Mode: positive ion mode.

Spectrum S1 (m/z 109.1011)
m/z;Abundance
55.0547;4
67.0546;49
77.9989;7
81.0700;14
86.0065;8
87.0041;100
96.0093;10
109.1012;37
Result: Composition C8H13+; not identified further. A better scan would help confirm this. Much of the strong signal is not assigned to this ion. Eluted at 170 s.

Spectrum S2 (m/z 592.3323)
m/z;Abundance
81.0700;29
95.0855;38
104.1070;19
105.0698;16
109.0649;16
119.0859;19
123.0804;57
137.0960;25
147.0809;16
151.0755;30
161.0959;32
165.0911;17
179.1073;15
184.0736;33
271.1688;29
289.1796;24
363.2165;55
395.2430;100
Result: Low-mass fragments fit 119.0859 C9H11+, 109.0649 C7H9O+, 105.0698 C8H9+, 104.1070 C5H14NO+, 95.0855 C7H11+, 81.0700 C6H9+. Possible markers: 104.1070 (choline). No confident formula. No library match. Eluted at 172 s.

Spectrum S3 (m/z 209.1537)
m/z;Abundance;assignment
81.0701;17;C6H9+ (loss of C7H12O2)
84.9598;99;
93.0699;26;C7H9+ (loss of C6H12O2)
95.0856;27;C7H11+ (loss of C6H10O2)
102.9703;20;
107.0856;22;C8H11+ (loss of C5H10O2)
109.0648;100;C7H9O+ (loss of C6H12O)
109.1010;15;C8H13+ (loss of C5H8O2)
123.0806;18;C8H11O+ (loss of C5H10O)
131.0856;19;C10H11+ (loss of C3H10O2)
135.0803;48;C9H11O+ (loss of C4H10O)
135.1168;23;C10H15+ (loss of C3H6O2)
143.9969;41;
145.1011;15;C11H13+ (loss of C2H8O2)
150.0663;67;
163.1117;15;C11H15O+ (loss of C2H6O)
168.0770;40;
191.1433;33;C13H19O+ (loss of H2O)
Result: Likely formula C13H20O2 ([M+H]+, ion C13H21O2+). Eluted at 165 s.

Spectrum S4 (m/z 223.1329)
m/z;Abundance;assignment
73.0286;9;C3H5O2+ (loss of C10H14O)
89.0598;4;
93.0699;7;C7H9+ (loss of C6H10O3)
95.0491;6;C6H7O+ (loss of C7H12O2)
107.0853;8;C8H11+ (loss of C5H8O3)
113.9636;10;
121.1012;13;C9H13+ (loss of C4H6O3)
125.0599;7;C7H9O2+ (loss of C6H10O)
135.1166;5;C10H15+ (loss of C3H4O3)
141.9587;7;
145.1012;16;C11H13+ (loss of C2H6O3)
155.9747;6;
159.9691;10;
163.1118;100;C11H15O+ (loss of C2H4O2)
164.1151;4;
167.0704;15;C9H11O3+ (loss of C4H8)
177.9569;6;
200.9720;6;
Result: Likely formula C13H18O3 ([M+H]+, ion C13H19O3+). Eluted at 164 s.

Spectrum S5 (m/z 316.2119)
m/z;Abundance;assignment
67.0548;5;C5H7+
79.0542;8;C6H7+
81.0703;7;C6H9+
85.0285;19;C4H5O2+
93.0698;11;C7H9+
95.0859;7;C7H11+
105.0698;11;C8H9+
107.0858;5;C8H11+
117.0703;5;C9H9+ (loss of C7H21NO5)
125.0965;5;C8H13O+ (loss of C8H17NO4)
131.0860;6;C10H11+ (loss of C6H19NO5)
169.1223;35;C10H17O2+ (loss of C6H13NO3)
179.1076;6;
184.1334;9;C10H18NO2+ (loss of C6H12O3)
211.1329;100;C12H19O3+ (loss of C4H11NO2)
212.1368;6;
216.1603;11;C11H22NO3+ (loss of C5H8O2)
299.2003;5;
Result: Ion formula probably C16H30NO5+. Eluted at 170 s.
Candidates for C16H26O5 [M+NH4]+, with the chance of each: Artemether, COC1OC2OC3(C)CCC4C(C)CCC(C1C)C24OO3, p=26%; none of these, p=74%

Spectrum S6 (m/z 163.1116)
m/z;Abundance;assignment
69.0337;11;C4H5O+ (loss of C7H10)
79.0542;7;C6H7+ (loss of C5H8O)
80.9451;7;
81.0700;9;C6H9+ (loss of C5H6O)
84.9598;8;
93.0699;17;C7H9+ (loss of C4H6O)
100.0241;11;
105.0699;11;C8H9+ (loss of C3H6O)
107.0856;17;C8H11+ (loss of C3H4O)
116.9662;22;
117.0697;7;C9H9+ (loss of C2H6O)
119.0854;7;C9H11+ (loss of C2H4O)
121.1012;30;C9H13+ (loss of C2H2O)
135.1166;19;C10H15+ (loss of CO)
139.9821;57;
140.0296;8;
145.1013;42;C11H13+ (loss of H2O)
163.1115;100;C11H15O+ (precursor)
Result: Composition C11H15O+; not identified further. Eluted at 165 s.

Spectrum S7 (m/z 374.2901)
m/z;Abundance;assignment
67.0546;30;C5H7+
69.0702;30;C5H9+
79.0544;32;C6H7+
81.0701;71;C6H9+
93.0699;80;C7H9+
95.0492;28;C6H7O+
105.0700;59;C8H9+
107.0856;56;C8H11+
109.1012;28;C8H13+
121.1014;49;C9H13+
135.0806;28;C9H11O+
145.1012;33;C11H13+
151.0756;57;C9H11O2+
198.1493;24;C11H20NO2+ (loss of C9H20O3)
228.1593;58;C12H22NO3+ (loss of C8H18O2)
246.1698;83;C12H24NO4+ (loss of C8H16O)
275.2008;30;C18H27O2+ (loss of C2H13NO3)
357.2051;100;
Result: Composition C20H40NO5+; not identified further. Eluted at 176 s.

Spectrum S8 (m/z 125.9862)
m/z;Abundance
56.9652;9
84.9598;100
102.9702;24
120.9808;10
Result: Reads as calcium adduct ion (CaC3H4NO2+). Eluted at 176 s.

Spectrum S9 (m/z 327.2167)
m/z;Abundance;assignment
81.0699;19;C6H9+
88.0758;22;
89.0597;48;
95.0858;16;C7H11+
107.0860;16;C8H11+
119.0856;23;C9H11+
131.0856;25;C10H11+ (loss of C8H20O5)
133.0861;25;
133.1018;16;C10H13+ (loss of C8H18O5)
145.1020;16;C11H13+ (loss of C7H18O5)
147.1174;16;C11H15+ (loss of C7H16O5)
166.1225;28;
171.1177;16;C13H15+ (loss of C5H16O5)
184.1333;100;
202.1436;56;
273.1839;23;C18H25O2+ (loss of 3 H2O)
291.1939;24;
310.2391;17;
Result: Likely formula C18H30O5 ([M+H]+, ion C18H31O5+). A better scan would help confirm this. Eluted at 163 s.

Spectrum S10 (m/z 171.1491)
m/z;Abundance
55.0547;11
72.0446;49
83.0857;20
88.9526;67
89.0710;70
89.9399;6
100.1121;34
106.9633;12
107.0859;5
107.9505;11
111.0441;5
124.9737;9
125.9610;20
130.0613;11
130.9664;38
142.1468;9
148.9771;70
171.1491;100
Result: Likely formula C9H18N2O ([M+H]+, ion C9H19N2O+). Eluted at 163 s.

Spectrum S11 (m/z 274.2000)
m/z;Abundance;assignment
67.0545;27;C5H7+
79.0544;27;C6H7+ (loss of C8H21NO4)
81.0700;36;C6H9+ (loss of C8H19NO4)
91.0542;42;C7H7+ (loss of C7H21NO4)
93.0698;34;C7H9+ (loss of C7H19NO4)
95.0856;33;C7H11+ (loss of C7H17NO4)
105.0698;88;C8H9+ (loss of C6H19NO4)
107.0854;25;C8H11+ (loss of C6H17NO4)
117.0696;28;C9H9+ (loss of C5H19NO4)
119.0856;84;C9H11+ (loss of C5H17NO4)
131.0855;39;C10H11+ (loss of C4H17NO4)
133.1013;100;C10H13+ (loss of C4H15NO4)
145.1010;43;C11H13+ (loss of C3H15NO4)
147.1171;50;C11H15+ (loss of C3H13NO4)
149.0961;21;C10H13O+ (loss of C4H15NO3)
159.1167;38;C12H15+ (loss of C2H13NO4)
173.1323;21;C13H17+ (loss of CH11NO4)
257.1901;28;
Result: Ion formula probably C14H28NO4+. Eluted at 168 s.

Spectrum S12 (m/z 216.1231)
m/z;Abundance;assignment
71.0858;13;C5H11+ (loss of C5H7NO4)
95.0856;4;C7H11+ (loss of C3H7NO4)
111.0438;3;
128.0340;38;C5H6NO3+ (loss of C5H12O)
151.9373;5;
151.9792;3;
157.0266;4;
198.1125;100;C10H16NO3+ (loss of H2O)
199.1143;4;
216.1244;4;C10H18NO4+ (precursor)
Result: Likely formula C10H17NO4 ([M+H]+, ion C10H18NO4+). Eluted at 166 s.

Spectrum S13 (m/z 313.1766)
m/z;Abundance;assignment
67.0545;2;
81.0701;1;
83.0104;3;C2H4NaO2+
95.0491;2;
107.0858;1;
109.1012;2;
155.0856;1;
252.1479;7;C16H21NaO+•
253.1542;4;
255.1353;48;C15H20NaO2+ (loss of C3H6O)
256.1392;4;
270.1590;16;C16H23NaO2+•
295.1675;3;C18H24NaO2+ (loss of H2O)
313.1767;100;C18H26NaO3+ (precursor)
Result: Ion formula probably C18H26NaO3+. Eluted at 177 s.

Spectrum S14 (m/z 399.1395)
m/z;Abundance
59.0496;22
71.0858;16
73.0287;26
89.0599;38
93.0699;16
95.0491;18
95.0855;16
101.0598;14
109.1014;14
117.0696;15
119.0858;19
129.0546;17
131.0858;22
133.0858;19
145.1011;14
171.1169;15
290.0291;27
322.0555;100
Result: Candidate ion formulas, none certain: C17H23N2O9+ (score 0.73, explains 94%). If right, neutral C17H22N2O9, [M+H]+. Assuming C17H23N2O9+: main product ions: 322.0555 C14H12NO8+, 171.1169 C13H15+, 145.1011 C11H13+, 133.0858 C6H13O3+, 131.0858 C10H11+, 129.0546 C6H9O3+, 119.0858 C9H11+, 117.0696 C9H9+, 109.1014 C8H13+, 101.0598 C5H9O2+, 95.0855 C7H11+, 95.0491 C6H7O+, 93.0699 C7H9+, 89.0599 C4H9O2+, 73.0287 C3H5O2+, 71.0858 C5H11+, 59.0496 C3H7O+. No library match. Eluted at 177 s.

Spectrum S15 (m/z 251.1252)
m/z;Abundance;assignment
67.0546;3;C5H7+ (loss of C7H13NaO4)
79.0544;7;C6H7+ (loss of C6H13NaO4)
81.0701;7;C6H9+ (loss of C6H11NaO4)
91.0546;3;C7H7+ (loss of C5H13NaO4)
93.0700;9;C7H9+ (loss of C5H11NaO4)
95.0493;3;C6H7O+ (loss of C6H13NaO3)
105.0699;71;C8H9+ (loss of C4H11NaO4)
106.0733;9;
107.0853;3;C8H11+ (loss of C4H9NaO4)
121.1009;5;C9H13+ (loss of C3H7NaO4)
131.0855;5;C10H11+ (loss of C2H9NaO4)
147.0801;4;C10H11O+ (loss of C2H9NaO3)
149.0965;3;C10H13O+ (loss of C2H7NaO3)
163.1118;3;C11H15O+ (loss of CH5NaO3)
232.0965;15;
233.1002;4;
233.1533;8;
251.1253;100;C12H20NaO4+ (precursor)
Result: Likely formula C12H20O4 ([M+Na]+, ion C12H20NaO4+). A better scan would help confirm this. Eluted at 168 s.

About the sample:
Source given for the study: environmental samples
Instrument: Q Exactive
Preparation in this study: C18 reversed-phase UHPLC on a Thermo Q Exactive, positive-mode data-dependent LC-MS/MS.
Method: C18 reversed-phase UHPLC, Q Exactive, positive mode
Project: EMP 500 Metabolomics
Repository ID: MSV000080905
